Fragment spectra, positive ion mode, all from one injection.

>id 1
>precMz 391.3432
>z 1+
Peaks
> 81.034  51 [C5H5O+]
> 81.070  99 [C6H9+]
> 83.086  53 [C6H11+]
> 85.101  288 [C6H13+]
> 89.060  999
> 93.070  34
> 95.086  57 [C7H11+]
> 97.101  59 [C7H13+]
> 105.070  33
> 107.071  69 [C4H11O3+]
> 107.086  36
> 109.065  106 [C7H9O+]
> 109.101  44 [C8H13+]
> 117.091  35
> 121.101  41
> 133.086  314
> 149.024  89
> 151.097  47 [C6H15O4+]
> 177.112  54
> 195.123  164 [C8H19O5+]
> 373.311  45
Interpretation: Tentatively 2-[2-[2-(2-tetradecoxyethoxy)ethoxy]ethoxy]ethanol, CCCCCCCCCCCCCCOCCOCCOCCOCCO or a related isomer (C22H46O5, [M+H]+). Class: Organooxygen compounds. Retention 7.3 min.
Chance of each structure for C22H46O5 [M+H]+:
  2-[2-[2-(2-tetradecoxyethoxy)ethoxy]ethoxy]ethanol, CCCCCCCCCCCCCCOCCOCCOCCOCCO (66%)
  none of these (34%)

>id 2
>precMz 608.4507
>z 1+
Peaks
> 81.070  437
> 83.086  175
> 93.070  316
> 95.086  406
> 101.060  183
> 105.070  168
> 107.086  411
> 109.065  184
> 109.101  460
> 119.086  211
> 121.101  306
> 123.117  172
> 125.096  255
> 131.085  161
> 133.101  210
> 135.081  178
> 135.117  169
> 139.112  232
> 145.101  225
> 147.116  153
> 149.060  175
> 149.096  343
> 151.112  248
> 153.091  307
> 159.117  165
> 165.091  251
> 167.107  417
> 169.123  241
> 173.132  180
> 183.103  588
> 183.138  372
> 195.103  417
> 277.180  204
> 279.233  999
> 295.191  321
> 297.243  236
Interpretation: Low-mass fragments fit 173.132 C13H17+, 167.107 C10H15O2+, 159.117 C12H15+, 153.091 C9H13O2+, 151.112 C10H15O+, 149.096 C10H13O+, 145.101 C11H13+, 139.112 C9H15O+, 135.117 C10H15+, 131.085 C10H11+, 123.117 C9H15+, 119.086 C9H11+, 109.101 C8H13+, 109.065 C7H9O+, 107.086 C8H11+, 105.070 C8H9+, 101.060 C5H9O2+, 95.086 C7H11+, 93.070 C7H9+, 83.086 C6H11+, 81.070 C6H9+. No formula scored well. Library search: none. Retention 7.6 min.

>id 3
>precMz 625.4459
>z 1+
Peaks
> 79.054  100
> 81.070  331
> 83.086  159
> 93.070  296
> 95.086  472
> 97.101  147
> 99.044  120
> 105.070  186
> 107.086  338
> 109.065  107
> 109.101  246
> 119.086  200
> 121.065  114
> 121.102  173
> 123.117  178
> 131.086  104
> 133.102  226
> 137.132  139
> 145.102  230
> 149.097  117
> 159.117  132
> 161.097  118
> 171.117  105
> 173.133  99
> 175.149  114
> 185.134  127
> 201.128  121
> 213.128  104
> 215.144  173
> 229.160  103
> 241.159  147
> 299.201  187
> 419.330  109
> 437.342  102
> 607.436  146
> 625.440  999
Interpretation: Losses from the precursor: H2O to 607.436. Formula candidates: C39H61O6+ 0.69; C37H62NaO6+ 0.12. The first would be C39H60O6 as [M+H]+. Under C39H61O6+: main product ions: 607.436 C39H59O5+, 437.342 C30H45O2+, 419.330 C30H43O+, 299.201 C20H27O2+, 241.159 C17H21O+, 215.144 C15H19O+, 213.128 C15H17O+, 201.128 C14H17O+, 175.149 C13H19+, 173.133 C13H17+, 171.117 C13H15+, 161.097 C11H13O+, 159.117 C12H15+, 149.097 C10H13O+, 145.102 C11H13+, 137.132 C10H17+, 131.086 C10H11+, 123.117 C9H15+, 121.065 C8H9O+, 119.086 C9H11+, 109.101 C8H13+, 109.065 C7H9O+, 107.086 C8H11+, 105.070 C8H9+, 99.044 C5H7O2+, 97.101 C7H13+, 95.086 C7H11+, 93.070 C7H9+, 83.086 C6H11+, 81.070 C6H9+, 79.054 C6H7+. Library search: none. Retention 7.6 min.

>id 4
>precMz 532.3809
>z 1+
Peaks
> 81.070  69 [C6H9+]
> 83.086  101 [C6H11+]
> 85.101  122 [C6H13+]
> 86.974  38
> 93.070  207 [C7H9+]
> 95.086  119 [C7H11+]
> 107.086  56 [C8H11+]
> 109.101  148 [C8H13+]
> 111.081  140 [C7H11O+]
> 119.086  181 [C9H11+]
> 121.065  86 [C8H9O+]
> 123.081  50
> 123.117  54 [C9H15+]
> 127.075  52 [C7H11O2+]
> 139.076  999 [C8H11O2+]
> 167.070  344 [C9H11O3+]
> 181.086  49 [C10H13O3+]
> 241.108  211 [C12H17O5+]
> 259.118  140 [C12H19O6+]
> 295.154  49
> 313.275  539 [C19H37O3+]
> 360.964  49
> 497.346  331
Interpretation: Ion formula probably C26H55NNaO8+. This ion alone may not settle the call. Retention 7.3 min.

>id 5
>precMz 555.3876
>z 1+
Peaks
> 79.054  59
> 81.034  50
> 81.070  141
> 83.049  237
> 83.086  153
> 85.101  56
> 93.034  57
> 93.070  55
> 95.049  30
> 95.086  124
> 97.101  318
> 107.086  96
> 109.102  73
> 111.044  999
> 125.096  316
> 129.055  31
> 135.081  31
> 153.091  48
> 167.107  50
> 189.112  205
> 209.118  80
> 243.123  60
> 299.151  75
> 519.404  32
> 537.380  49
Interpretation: Low-mass fragments fit 111.044 C6H7O2+, 109.102 C8H13+, 107.086 C8H11+, 97.101 C7H13+, 95.086 C7H11+, 93.070 C7H9+, 93.034 C6H5O+, 85.101 C6H13+, 83.086 C6H11+, 83.049 C5H7O+, 81.070 C6H9+, 79.054 C6H7+. No formula scored well. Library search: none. Retention 7.5 min.

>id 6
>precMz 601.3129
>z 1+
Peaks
> 81.034  24 [C5H5O+]
> 81.070  21 [C6H9+]
> 83.049  24 [C5H7O+]
> 83.085  18 [C6H11+]
> 95.085  19 [C7H11+]
> 109.101  16 [C8H13+]
> 111.044  65 [C6H7O2+]
> 121.064  14
> 125.096  32
> 129.055  16 [C6H9O3+]
> 149.096  20 [C10H13O+]
> 177.029  47 [C4H11NaO4P+]
> 179.068  181 [C8H12NaO3+]
> 189.112  19 [C9H17O4+]
> 213.028  71 [C7H11NaO4P+]
> 215.045  25 [C7H13NaO4P+]
> 231.040  15 [C7H13NaO5P+]
> 259.035  240 [C8H13NaO6P+]
> 287.102  20 [C11H21NaO5P+]
> 315.097  361 [C12H21NaO6P+]
> 341.115  15
> 369.108  34 [C15H23NaO7P+]
> 397.102  14
> 397.174  22
> 425.170  28 [C19H31NaO7P+]
> 443.183  82
> 445.201  14
> 453.165  17
> 471.180  61
> 499.244  199 [C23H41NaO8P+]
> 501.262  15 [C25H42O8P+]
> 527.239  160 [C24H41NaO9P+ (C4H10O lost)]
> 545.250  100 [C24H43NaO10P+ (C4H8 lost)]
> 555.394  15
> 583.422  17
> 601.311  999 [precursor]
Interpretation: C28H51NaO10P+; most likely C28H51O10P as [M+Na]+. No structure assigned. This scan alone may not settle the call. Retention 7.4 min.

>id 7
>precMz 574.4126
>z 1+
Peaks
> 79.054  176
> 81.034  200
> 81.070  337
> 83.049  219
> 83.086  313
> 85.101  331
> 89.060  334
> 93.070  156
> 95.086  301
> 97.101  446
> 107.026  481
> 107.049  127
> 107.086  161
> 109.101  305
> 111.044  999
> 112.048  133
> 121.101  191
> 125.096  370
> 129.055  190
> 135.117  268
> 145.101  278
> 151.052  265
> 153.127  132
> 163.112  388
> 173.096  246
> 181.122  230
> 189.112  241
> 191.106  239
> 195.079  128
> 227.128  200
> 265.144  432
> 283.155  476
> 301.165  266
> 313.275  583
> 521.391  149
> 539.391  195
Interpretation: Low-mass fragments fit 163.112 C11H15O+, 153.127 C10H17O+, 145.101 C11H13+, 135.117 C10H15+, 129.055 C6H9O3+, 111.044 C6H7O2+, 109.101 C8H13+, 107.086 C8H11+, 107.049 C7H7O+, 97.101 C7H13+, 95.086 C7H11+, 93.070 C7H9+, 89.060 C4H9O2+, 85.101 C6H13+, 83.086 C6H11+, 83.049 C5H7O+, 81.070 C6H9+, 81.034 C5H5O+, 79.054 C6H7+. No formula scored well. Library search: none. Retention 7.4 min.

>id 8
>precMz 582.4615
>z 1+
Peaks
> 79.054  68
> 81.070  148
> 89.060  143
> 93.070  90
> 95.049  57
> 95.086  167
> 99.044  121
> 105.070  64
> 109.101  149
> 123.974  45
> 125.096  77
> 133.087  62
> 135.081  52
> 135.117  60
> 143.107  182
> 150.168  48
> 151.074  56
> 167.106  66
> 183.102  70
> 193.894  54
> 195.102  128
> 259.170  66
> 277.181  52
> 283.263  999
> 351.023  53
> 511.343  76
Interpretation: Low-mass fragments fit 143.107 C8H15O2+, 135.117 C10H15+, 109.101 C8H13+, 105.070 C8H9+, 99.044 C5H7O2+, 95.086 C7H11+, 95.049 C6H7O+, 93.070 C7H9+, 89.060 C4H9O2+, 81.070 C6H9+, 79.054 C6H7+. No formula scored well. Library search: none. Retention 7.6 min.

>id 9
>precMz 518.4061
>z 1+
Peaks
> 79.054  36
> 81.070  115 [C6H9+]
> 83.086  148 [C6H11+]
> 85.101  99 [C6H13+]
> 93.070  30
> 95.086  131 [C7H11+]
> 97.101  370 [C7H13+]
> 107.086  104 [C8H11+]
> 109.101  94 [C8H13+]
> 123.117  51 [C9H15+]
> 125.096  465
> 135.081  46
> 143.107  35
> 153.091  46 [C9H13O2+]
> 171.102  116 [C9H15O3+]
> 189.112  455 [C9H17O4+]
> 227.128  659 [C12H19O4+]
> 239.238  34
> 245.139  509 [C12H21O5+]
> 257.247  36
> 313.274  999 [C19H37O3+]
> 483.368  517 [C28H51O6+ (H2O + NH3 lost)]
Interpretation: Ion formula probably C28H56NO7+. Retention 7.7 min.

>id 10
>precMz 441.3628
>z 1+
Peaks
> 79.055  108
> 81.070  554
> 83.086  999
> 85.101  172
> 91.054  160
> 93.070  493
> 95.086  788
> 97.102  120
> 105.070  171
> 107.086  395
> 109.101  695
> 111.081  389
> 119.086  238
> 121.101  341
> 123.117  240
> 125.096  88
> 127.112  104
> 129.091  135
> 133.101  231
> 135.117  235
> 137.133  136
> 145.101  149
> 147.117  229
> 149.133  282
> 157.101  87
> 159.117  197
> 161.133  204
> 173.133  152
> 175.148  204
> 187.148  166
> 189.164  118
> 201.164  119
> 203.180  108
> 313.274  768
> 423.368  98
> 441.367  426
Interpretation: Low-mass fragments fit 173.133 C13H17+, 161.133 C12H17+, 159.117 C12H15+, 157.101 C12H13+, 149.133 C11H17+, 147.117 C11H15+, 145.101 C11H13+, 137.133 C10H17+, 135.117 C10H15+, 129.091 C7H13O2+, 127.112 C8H15O+, 123.117 C9H15+, 119.086 C9H11+, 111.081 C7H11O+, 109.101 C8H13+, 107.086 C8H11+, 105.070 C8H9+, 97.102 C7H13+, 95.086 C7H11+, 93.070 C7H9+, 91.054 C7H7+, 85.101 C6H13+, 83.086 C6H11+, 81.070 C6H9+, 79.055 C6H7+. No formula scored well. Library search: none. Retention 7.7 min.

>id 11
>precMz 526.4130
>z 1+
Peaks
> 79.055  119 [C6H7+]
> 81.070  412 [C6H9+]
> 83.086  263 [C6H11+]
> 85.065  473 [C5H9O+]
> 93.070  281 [C7H9+]
> 95.049  126 [C6H7O+]
> 95.086  446 [C7H11+]
> 97.101  240 [C7H13+]
> 99.044  999 [C5H7O2+]
> 101.060  396 [C5H9O2+]
> 105.070  315 [C8H9+]
> 107.086  244 [C8H11+]
> 109.101  261 [C8H13+]
> 113.060  328 [C6H9O2+]
> 119.086  280 [C9H11+]
> 121.101  174
> 123.117  135 [C9H15+]
> 125.060  128 [C7H9O2+]
> 125.096  149
> 129.055  155 [C6H9O3+]
> 133.101  720
> 135.116  133 [C10H15+]
> 147.117  388 [C11H15+]
> 149.133  119 [C11H17+]
> 151.112  132 [C10H15O+]
> 157.102  179 [C12H13+]
> 157.123  395 [C9H17O2+]
> 165.128  149 [C11H17O+]
> 170.118  131 [C9H16NO2+]
> 175.112  545 [C12H15O+]
> 193.122  511 [C12H17O2+]
> 211.133  499 [C12H19O3+]
> 245.227  169 [C18H29+]
> 263.238  223 [C18H31O+]
> 281.247  129
> 299.259  399 [C18H35O3+]
Interpretation: C30H56NO6+; most likely C30H52O6 as [M+NH4]+. No structure assigned. Retention 7.5 min.

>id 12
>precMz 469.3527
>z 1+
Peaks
> 81.070  174 [C6H9+]
> 83.086  999 [C6H11+]
> 85.101  153 [C6H13+]
> 93.070  55 [C7H9+]
> 95.086  276 [C7H11+]
> 97.101  69 [C7H13+]
> 109.101  161 [C8H13+]
> 111.081  393 [C7H11O+]
> 121.065  30
> 123.117  54 [C9H15+]
> 129.091  84 [C7H13O2+]
> 139.075  72 [C8H11O2+]
> 157.086  190 [C8H13O3+]
> 175.097  455 [C8H15O4+]
> 213.112  152 [C11H17O4+]
> 239.238  47 [C16H31O+]
> 469.354  704 [precursor]
Interpretation: Ion formula probably C27H49O6+. Retention 7.6 min.

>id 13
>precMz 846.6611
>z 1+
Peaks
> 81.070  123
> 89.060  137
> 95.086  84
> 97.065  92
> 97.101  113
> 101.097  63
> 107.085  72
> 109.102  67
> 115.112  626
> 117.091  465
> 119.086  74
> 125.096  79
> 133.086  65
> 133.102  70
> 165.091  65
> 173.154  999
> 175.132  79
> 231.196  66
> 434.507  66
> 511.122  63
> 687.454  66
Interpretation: Low-mass fragments fit 173.154 C10H21O2+, 117.091 C6H13O2+, 115.112 C7H15O+, 109.102 C8H13+, 107.085 C8H11+, 101.097 C6H13O+, 97.101 C7H13+, 97.065 C6H9O+, 95.086 C7H11+, 89.060 C4H9O2+, 81.070 C6H9+. No formula scored well. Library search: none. Retention 7.5 min.

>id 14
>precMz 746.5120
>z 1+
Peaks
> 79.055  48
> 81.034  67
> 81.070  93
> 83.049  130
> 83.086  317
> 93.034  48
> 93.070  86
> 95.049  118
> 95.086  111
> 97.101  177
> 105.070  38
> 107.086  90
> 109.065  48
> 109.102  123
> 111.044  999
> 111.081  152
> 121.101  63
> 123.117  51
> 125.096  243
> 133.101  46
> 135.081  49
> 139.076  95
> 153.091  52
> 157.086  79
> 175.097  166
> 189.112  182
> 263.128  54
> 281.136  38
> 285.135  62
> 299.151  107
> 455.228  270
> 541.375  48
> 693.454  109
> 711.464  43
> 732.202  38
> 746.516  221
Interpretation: Formula candidates: C43H73NO7P+ 0.50. The first would be C43H72NO7P as [M+H]+. Under C43H73NO7P+: assigned ions: 263.128 C15H19O4+, 189.112 C9H17O4+, 175.097 C8H15O4+, 157.086 C8H13O3+, 153.091 C9H13O2+, 139.076 C8H11O2+, 123.117 C9H15+, 111.081 C7H11O+, 111.044 C6H7O2+, 109.102 C8H13+, 109.065 C7H9O+, 107.086 C8H11+, 97.101 C7H13+, 95.086 C7H11+, 95.049 C6H7O+, 93.070 C7H9+, 93.034 C6H5O+, 83.086 C6H11+, 83.049 C5H7O+, 81.070 C6H9+, 81.034 C5H5O+, 79.055 C6H7+. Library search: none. Retention 7.7 min.

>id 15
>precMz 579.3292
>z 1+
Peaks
> 145.005  109 [C5H6O3P+]
> 152.995  219 [C3H6O5P+]
> 162.979  218 [C4H4O5P+]
> 180.990  838 [C4H6O6P+]
> 188.995  66 [C6H6O5P+]
> 191.011  80 [C6H8O5P+]
> 199.000  31
> 207.006  81 [C6H8O6P+]
> 216.990  149 [C7H6O6P+]
> 219.006  214 [C7H8O6P+]
> 235.001  751 [C7H8O7P+]
> 237.053  93 [C8H14O6P+]
> 244.985  279 [C8H6O7P+]
> 262.996  999 [C8H8O8P+]
> 291.063  35
> 293.115  44 [C12H22O6P+]
> 319.058  156
> 375.121  61
> 393.132  50 [C16H26O9P+]
> 449.194  84 [C20H34O9P+]
Interpretation: C28H52O10P+; most likely C28H51O10P as [M+H]+. No structure assigned. Retention 7.4 min.
Chance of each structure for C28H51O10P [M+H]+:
  CCCCOC(=O)CC(C(=O)OCCCC)P(=O)(OCCCC)C(CC(=O)OCCCC)C(=O)OCCCC (in silico) (18%)
  none of these (82%)

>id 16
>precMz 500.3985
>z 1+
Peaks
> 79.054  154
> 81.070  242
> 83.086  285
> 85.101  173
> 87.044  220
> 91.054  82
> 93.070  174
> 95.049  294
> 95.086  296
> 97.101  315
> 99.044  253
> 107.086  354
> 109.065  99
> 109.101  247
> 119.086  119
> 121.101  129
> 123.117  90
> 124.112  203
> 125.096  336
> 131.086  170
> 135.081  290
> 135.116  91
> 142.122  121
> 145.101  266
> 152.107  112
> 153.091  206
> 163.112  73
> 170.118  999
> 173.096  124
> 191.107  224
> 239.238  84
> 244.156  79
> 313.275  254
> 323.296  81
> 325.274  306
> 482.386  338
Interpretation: Low-mass fragments fit 170.118 C9H16NO2+, 163.112 C11H15O+, 152.107 C9H14NO+, 145.101 C11H13+, 142.122 C8H16NO+, 131.086 C10H11+, 124.112 C8H14N+, 123.117 C9H15+, 119.086 C9H11+, 109.101 C8H13+, 109.065 C7H9O+, 107.086 C8H11+, 99.044 C5H7O2+, 97.101 C7H13+, 95.086 C7H11+, 95.049 C6H7O+, 93.070 C7H9+, 91.054 C7H7+, 87.044 C4H7O2+, 85.101 C6H13+, 83.086 C6H11+, 81.070 C6H9+, 79.054 C6H7+. No formula scored well. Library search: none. Retention 7.4 min.

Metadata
Organism listed for the study: Homo sapiens
MS platform: Q Exactive
Study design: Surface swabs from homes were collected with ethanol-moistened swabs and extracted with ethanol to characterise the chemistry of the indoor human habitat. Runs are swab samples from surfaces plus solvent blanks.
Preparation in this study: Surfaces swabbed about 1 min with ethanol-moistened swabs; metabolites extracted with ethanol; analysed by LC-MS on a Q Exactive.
Setting: house
Extract: ethanol
Material: surface swab
Dataset: Homechem LCMS data
